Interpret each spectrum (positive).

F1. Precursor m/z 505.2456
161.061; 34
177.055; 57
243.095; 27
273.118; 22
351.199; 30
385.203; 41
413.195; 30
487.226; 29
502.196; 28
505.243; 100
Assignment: Best ion formula, uncertain: C27H37O9+. This scan alone may not settle the call. tR 3.3 min.

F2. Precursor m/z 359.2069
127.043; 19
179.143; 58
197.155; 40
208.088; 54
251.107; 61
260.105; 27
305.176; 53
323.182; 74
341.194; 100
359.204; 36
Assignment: Best ion formula, uncertain: C18H31O7+. Another ion of the same compound would help confirm this. tR 4.3 min.

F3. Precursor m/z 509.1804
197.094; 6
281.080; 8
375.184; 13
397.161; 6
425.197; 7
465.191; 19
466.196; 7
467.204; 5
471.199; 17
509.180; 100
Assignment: Mass differences fit CO2 to 465.191. tR 2.6 min.

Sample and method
Sample origin: Citrus sinensis
Acquired on: maXis 4G
Preparation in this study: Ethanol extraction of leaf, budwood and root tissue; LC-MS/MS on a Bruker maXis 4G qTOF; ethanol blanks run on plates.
Run details: disease rating: 3; material: Leaf; strain: Hamlin scion; extract: ethanol; genotype: rootstock Swingle; setting: orchard grove
Study: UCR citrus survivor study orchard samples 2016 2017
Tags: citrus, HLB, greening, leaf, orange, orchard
